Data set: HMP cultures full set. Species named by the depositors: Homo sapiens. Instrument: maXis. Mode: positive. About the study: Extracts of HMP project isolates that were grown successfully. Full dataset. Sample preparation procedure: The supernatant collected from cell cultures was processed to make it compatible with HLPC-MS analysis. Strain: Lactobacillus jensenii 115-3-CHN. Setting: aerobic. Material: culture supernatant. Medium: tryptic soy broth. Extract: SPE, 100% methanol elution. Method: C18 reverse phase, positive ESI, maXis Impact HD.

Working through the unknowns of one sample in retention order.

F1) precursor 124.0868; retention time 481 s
large (above 20% of base peak):
124.087 [C6H10N3+ (precursor)]
small (below 5%):
106.075 / 83.048 / 107.061 [C6H7N2+ (NH3 lost)] / 96.080 / 83.060 [C4H7N2+ (C2H3N lost)] / 107.046
Annotation: The ion is C6H10N3+.

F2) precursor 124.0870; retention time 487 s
large (above 20% of base peak):
124.087 [C6H10N3+ (precursor)]
small (below 5%):
107.060 [C6H7N2+ (NH3 lost)] / 105.067
Annotation: Likely formula C6H9N3 ([M+H]+, ion C6H10N3+). This scan alone may not settle the call.
Chance of each structure for C6H9N3 [M+H]+: 0.31 benzene-1,3,5-triamine, Nc1cc(N)cc(N)c1; 0.17 benzene-1,2,4-triamine, Nc1ccc(N)c(N)c1; 0.03 5-methyldiazepin-5-amine, CC1(N)C=CN=NC=C1; 0.49 not listed

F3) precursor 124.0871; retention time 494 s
large (above 20% of base peak):
124.087 [C6H10N3+ (precursor)]
small (below 5%):
83.059 [C4H7N2+ (C2H3N lost)] / 115.975
Annotation: The ion is C6H10N3+. This scan alone may not settle the call.
